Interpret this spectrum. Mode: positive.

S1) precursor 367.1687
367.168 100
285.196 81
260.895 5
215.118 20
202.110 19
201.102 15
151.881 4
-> Ranked ion formulas (unconfirmed): C18H27N2O4S+ (score 0.51, explains 67%). If right, neutral C18H26N2O4S, [M+H]+. If C18H27N2O4S+: main product ions: 285.196 C18H25N2O+, 215.118 C13H15N2O+, 201.102 C12H13N2O+. Retention time: 8.5 min.

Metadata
Sample origin: Stanieria cyanosphaera SAG 33.87
Mass spectrometer: Q Exactive HF
Preparation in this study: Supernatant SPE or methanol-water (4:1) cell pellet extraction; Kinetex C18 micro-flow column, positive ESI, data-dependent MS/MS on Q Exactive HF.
Sample metadata: material: culture supernatant (SPE); method: C18 reverse phase, positive ESI, Q Exactive HF; extract: solid-phase extraction of supernatant
Title: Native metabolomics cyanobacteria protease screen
